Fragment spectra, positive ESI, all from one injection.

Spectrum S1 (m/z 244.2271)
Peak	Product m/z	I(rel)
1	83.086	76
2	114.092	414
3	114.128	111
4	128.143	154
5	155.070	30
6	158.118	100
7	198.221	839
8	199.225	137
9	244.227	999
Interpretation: Likely formula C14H29NO2 ([M+H]+, ion C14H30NO2+). Class: Carboxylic acids and derivatives. A better scan would help confirm this. Confidence 0.92. Elutes at 3.9 min.
Assigned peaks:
m/z 244.227 C14H30NO2+ (precursor)
m/z 198.221 C13H28N+ (loss of CH2O2)
m/z 158.118 C8H16NO2+ (loss of C6H14)
m/z 128.143 C8H18N+
m/z 114.128 C7H16N+
m/z 114.092 C6H12NO+
m/z 83.086 C6H11+

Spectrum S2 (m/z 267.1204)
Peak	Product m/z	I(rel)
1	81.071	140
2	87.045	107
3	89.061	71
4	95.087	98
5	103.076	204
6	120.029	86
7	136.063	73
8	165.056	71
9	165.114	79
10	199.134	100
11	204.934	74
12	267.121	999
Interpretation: Tentative composition C12H20NaO5+. This spectrum alone may not be enough to confirm it. Confidence 0.58. Elutes at 3.9 min.
Assigned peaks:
m/z 267.121 C12H20NaO5+ (precursor)
m/z 199.134 C11H19O3+ (loss of CHNaO2)
m/z 165.114 C7H17O4+
m/z 165.056 C9H9O3+
m/z 103.076 C5H11O2+
m/z 95.087 C7H11+
m/z 89.061 C4H9O2+
m/z 87.045 C4H7O2+
m/z 81.071 C6H9+

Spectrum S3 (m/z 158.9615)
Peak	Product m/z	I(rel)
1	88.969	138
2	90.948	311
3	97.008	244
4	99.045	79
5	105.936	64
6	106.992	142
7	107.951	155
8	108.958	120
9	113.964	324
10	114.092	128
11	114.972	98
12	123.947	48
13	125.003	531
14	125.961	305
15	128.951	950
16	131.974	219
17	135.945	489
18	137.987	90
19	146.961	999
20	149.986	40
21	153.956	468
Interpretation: Reads as inorganic or metal-containing ion. Confidence 0.80. Elutes at 3.9 min.

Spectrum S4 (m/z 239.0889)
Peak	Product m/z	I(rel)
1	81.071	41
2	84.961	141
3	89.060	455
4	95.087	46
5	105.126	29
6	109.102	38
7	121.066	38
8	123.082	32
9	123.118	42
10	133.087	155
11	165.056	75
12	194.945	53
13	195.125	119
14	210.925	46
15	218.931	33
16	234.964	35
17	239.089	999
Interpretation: [M+Na]+ of C10H16O5; best candidate, uncertain: Lactone G (AA-DEG), O=C1CCCCC(=O)OCCOCCO1. This ion alone may not settle the call. Confidence 0.58. Elutes at 3.9 min.
Assigned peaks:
m/z 239.089 C10H16NaO5+ (precursor)
m/z 165.056 C9H9O3+ (loss of CH7NaO2)
m/z 133.087 C6H13O3+
m/z 123.082 C8H11O+
m/z 121.066 C8H9O+
m/z 109.102 C8H13+
m/z 95.087 C7H11+
m/z 89.060 C4H9O2+
m/z 81.071 C6H9+

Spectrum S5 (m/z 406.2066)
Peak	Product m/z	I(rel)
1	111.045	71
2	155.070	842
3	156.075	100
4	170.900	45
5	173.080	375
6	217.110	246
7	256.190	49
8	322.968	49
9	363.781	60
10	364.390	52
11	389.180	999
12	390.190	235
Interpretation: Tentatively 1,4,7,14,17-pentaoxacyclotricosane-8,13,18,23-tetrone, O=C1CCCCC(=O)OCCOC(=O)CCCCC(=O)OCCOCCO1 or a related isomer (C18H28O9, [M+NH4]+). Class: Carboxylic acids and derivatives. Confidence 0.53. Elutes at 3.8 min.
Assigned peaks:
m/z 389.180 C18H29O9+ (loss of NH3)
m/z 256.190 C14H26NO3+
m/z 217.110 C10H17O5+
m/z 173.080 C8H13O4+
m/z 155.070 C8H11O3+
m/z 111.045 C6H7O2+
Structure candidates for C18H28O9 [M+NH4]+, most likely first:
1,4,7,14,17-pentaoxacyclotricosane-8,13,18,23-tetrone, O=C1CCCCC(=O)OCCOC(=O)CCCCC(=O)OCCOCCO1, p=0.38
not listed, p=0.62

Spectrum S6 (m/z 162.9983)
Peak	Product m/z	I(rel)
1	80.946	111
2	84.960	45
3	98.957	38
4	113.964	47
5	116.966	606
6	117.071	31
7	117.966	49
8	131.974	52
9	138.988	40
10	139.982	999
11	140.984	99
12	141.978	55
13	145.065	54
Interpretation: Reads as inorganic or metal-containing ion. Confidence 0.80. Elutes at 3.7 min.

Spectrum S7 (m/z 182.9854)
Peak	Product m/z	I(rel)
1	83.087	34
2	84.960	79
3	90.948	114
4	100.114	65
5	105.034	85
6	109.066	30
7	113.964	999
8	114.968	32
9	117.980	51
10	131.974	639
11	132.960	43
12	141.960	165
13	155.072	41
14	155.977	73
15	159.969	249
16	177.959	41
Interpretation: Reads as inorganic or metal-containing ion. Confidence 0.80. Elutes at 3.6 min.

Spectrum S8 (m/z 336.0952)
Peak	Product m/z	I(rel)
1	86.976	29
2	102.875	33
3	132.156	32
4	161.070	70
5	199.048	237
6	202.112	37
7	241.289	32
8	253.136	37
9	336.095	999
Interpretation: Likely formula C16H15N3O4 ([M+Na]+, ion C16H15N3NaO4+). A better scan would help confirm this. Confidence 0.89. Elutes at 3.7 min.
Assigned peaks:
m/z 336.095 C16H15N3NaO4+ (precursor)
m/z 199.048 C9H8N2NaO2+

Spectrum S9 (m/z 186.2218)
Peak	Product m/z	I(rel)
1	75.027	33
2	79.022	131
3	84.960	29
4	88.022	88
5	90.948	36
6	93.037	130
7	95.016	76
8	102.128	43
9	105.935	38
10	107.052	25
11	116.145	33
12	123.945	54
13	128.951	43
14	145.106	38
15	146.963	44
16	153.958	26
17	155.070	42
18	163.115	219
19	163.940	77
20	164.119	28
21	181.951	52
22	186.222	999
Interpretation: Tentative composition C12H28N+. May be an in-source fragment. Elutes at 3.8 min.

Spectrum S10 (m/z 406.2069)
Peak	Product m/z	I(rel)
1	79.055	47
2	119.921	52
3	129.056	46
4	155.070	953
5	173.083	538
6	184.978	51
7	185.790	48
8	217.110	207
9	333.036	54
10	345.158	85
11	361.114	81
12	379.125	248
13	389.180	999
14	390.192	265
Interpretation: Tentatively 1,4,7,14,17-pentaoxacyclotricosane-8,13,18,23-tetrone, O=C1CCCCC(=O)OCCOC(=O)CCCCC(=O)OCCOCCO1 or a related isomer (C18H28O9, [M+NH4]+). Class: Carboxylic acids and derivatives. Confidence 0.52. Elutes at 4.3 min.
Assigned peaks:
m/z 389.180 C18H29O9+ (loss of NH3)
m/z 345.158 C16H25O8+ (loss of C2H7NO)
m/z 217.110 C10H17O5+
m/z 173.083 C8H13O4+
m/z 155.070 C8H11O3+
m/z 129.056 C6H9O3+
m/z 79.055 C6H7+
Structure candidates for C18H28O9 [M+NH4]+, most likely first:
1,4,7,14,17-pentaoxacyclotricosane-8,13,18,23-tetrone, O=C1CCCCC(=O)OCCOC(=O)CCCCC(=O)OCCOCCO1, p=0.37
not listed, p=0.63

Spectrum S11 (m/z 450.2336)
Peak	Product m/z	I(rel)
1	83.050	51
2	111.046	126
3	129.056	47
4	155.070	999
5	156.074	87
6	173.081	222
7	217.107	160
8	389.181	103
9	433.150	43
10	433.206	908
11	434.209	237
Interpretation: Likely 1,4,7,14,17,20-hexaoxacyclohexacosane-8,13,21,26-tetrone, O=C1CCCCC(=O)OCCOCCOC(=O)CCCCC(=O)OCCOCCO1 (C20H32O10, [M+NH4]+). Class: Carboxylic acids and derivatives. Confidence 0.74. Elutes at 3.7 min.
Assigned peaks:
m/z 433.206 C20H33O10+ (loss of NH3)
m/z 389.181 C18H29O9+ (loss of C2H7NO)
m/z 217.107 C10H17O5+
m/z 173.081 C8H13O4+
m/z 155.070 C8H11O3+
m/z 129.056 C6H9O3+
m/z 111.046 C6H7O2+
m/z 83.050 C5H7O+
Structure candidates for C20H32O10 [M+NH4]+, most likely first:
1,4,7,14,17,20-hexaoxacyclohexacosane-8,13,21,26-tetrone, O=C1CCCCC(=O)OCCOCCOC(=O)CCCCC(=O)OCCOCCO1, p=0.74
not listed, p=0.26

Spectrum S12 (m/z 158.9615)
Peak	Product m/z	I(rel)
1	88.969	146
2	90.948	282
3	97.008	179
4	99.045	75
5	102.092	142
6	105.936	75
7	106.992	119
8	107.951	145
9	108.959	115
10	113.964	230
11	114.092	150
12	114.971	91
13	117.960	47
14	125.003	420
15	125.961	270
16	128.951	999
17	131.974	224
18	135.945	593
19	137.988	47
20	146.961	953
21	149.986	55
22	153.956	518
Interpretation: Reads as inorganic or metal-containing ion. Confidence 0.80. Elutes at 4.5 min.

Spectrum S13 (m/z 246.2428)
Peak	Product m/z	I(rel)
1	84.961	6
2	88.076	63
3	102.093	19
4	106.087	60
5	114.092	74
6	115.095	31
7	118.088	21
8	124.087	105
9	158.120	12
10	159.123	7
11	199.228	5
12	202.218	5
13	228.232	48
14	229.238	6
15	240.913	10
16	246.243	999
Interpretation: Composition C14H32NO2+; not identified further. Confidence 1.00. Elutes at 3.9 min.
Assigned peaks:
m/z 246.243 C14H32NO2+ (precursor)
m/z 228.232 C14H30NO+ (loss of H2O)
m/z 202.218 C12H28NO+ (loss of C2H4O)

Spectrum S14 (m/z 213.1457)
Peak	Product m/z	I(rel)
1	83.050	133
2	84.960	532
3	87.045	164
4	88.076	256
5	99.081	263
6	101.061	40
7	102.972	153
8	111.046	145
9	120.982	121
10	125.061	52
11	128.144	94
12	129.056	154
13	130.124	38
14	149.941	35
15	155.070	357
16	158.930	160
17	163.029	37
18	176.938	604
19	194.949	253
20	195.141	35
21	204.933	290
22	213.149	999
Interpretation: No confident formula. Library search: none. Elutes at 3.7 min.

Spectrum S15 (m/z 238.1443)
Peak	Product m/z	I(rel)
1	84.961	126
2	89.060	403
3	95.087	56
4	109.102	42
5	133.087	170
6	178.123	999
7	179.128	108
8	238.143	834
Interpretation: Likely formula C13H19NO3 ([M+H]+, ion C13H20NO3+). Confidence 0.72. Elutes at 4.4 min.
Assigned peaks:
m/z 238.143 C13H20NO3+ (precursor)
m/z 178.123 C11H16NO+ (loss of C2H4O2)
m/z 109.102 C8H13+
m/z 95.087 C7H11+

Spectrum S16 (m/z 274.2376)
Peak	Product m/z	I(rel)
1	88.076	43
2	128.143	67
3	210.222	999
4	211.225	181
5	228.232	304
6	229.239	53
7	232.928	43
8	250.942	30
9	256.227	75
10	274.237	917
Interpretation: Likely formula C15H31NO3 ([M+H]+, ion C15H32NO3+). A better scan would help confirm this. Confidence 0.78. Elutes at 3.8 min.
Assigned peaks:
m/z 274.237 C15H32NO3+ (precursor)
m/z 256.227 C15H30NO2+ (loss of H2O)
m/z 228.232 C14H30NO+ (loss of CH2O2)
m/z 210.222 C14H28N+ (loss of CH2O2 + H2O)
m/z 128.143 C8H18N+
m/z 88.076 C4H10NO+

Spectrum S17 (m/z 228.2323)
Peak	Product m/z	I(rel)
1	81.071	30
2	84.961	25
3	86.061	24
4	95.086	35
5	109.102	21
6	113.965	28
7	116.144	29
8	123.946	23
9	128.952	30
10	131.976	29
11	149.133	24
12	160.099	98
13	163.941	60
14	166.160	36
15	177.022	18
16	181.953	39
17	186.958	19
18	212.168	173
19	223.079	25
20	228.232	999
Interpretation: Tentative composition C14H30NO+. A better scan would help confirm this. Elutes at 3.7 min.

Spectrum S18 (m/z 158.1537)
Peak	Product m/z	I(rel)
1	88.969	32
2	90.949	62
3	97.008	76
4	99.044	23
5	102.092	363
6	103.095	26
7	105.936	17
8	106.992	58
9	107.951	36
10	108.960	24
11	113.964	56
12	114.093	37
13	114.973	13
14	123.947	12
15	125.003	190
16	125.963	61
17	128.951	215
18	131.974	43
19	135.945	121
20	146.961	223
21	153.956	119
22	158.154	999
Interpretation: Tentative composition C9H20NO+. Elutes at 4.3 min.

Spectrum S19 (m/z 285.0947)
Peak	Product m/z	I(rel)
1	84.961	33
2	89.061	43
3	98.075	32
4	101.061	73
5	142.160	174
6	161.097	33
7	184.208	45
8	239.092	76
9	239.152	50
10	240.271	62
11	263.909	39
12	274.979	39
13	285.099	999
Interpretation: Tentative composition C11H18NaO7+. This ion alone may not settle the call. Elutes at 3.7 min.

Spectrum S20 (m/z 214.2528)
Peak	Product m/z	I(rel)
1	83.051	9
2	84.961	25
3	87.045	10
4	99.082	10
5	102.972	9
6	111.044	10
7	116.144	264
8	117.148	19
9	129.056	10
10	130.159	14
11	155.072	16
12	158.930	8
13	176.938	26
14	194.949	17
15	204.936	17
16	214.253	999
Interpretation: Composition C14H32N+; not identified further. Class: Organonitrogen compounds. A better scan would help confirm this. Confidence 0.98. Elutes at 4.3 min.
Assigned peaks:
m/z 214.253 C14H32N+ (precursor)
m/z 130.159 C8H20N+ (loss of C6H12)
m/z 116.144 C7H18N+ (loss of C7H14)

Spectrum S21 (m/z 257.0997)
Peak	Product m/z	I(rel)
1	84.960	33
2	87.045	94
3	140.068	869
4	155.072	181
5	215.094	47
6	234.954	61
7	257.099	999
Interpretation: Composition C10H18NaO6+; not identified further. This ion alone may not settle the call. Elutes at 3.9 min.

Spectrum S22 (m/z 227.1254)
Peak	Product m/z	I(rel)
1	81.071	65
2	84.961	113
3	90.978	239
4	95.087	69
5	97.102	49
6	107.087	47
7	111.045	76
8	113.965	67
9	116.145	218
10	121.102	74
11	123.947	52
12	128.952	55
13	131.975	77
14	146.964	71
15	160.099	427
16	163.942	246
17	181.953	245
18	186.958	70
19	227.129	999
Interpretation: Reads as inorganic or metal-containing ion. A better scan would help confirm this. Confidence 0.78. Elutes at 3.8 min.

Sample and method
Species: Homo sapiens
Mass spectrometer: Q Exactive
Study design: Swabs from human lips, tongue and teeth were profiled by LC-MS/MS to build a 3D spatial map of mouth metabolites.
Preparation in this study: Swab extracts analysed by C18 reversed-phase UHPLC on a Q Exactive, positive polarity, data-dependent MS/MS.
Method: C18 RP-UHPLC, Q Exactive, positive mode
Material: mouth swab
Dataset: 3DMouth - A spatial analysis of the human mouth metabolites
Keywords: Human, Swab, Mouth, Teeth
Accession: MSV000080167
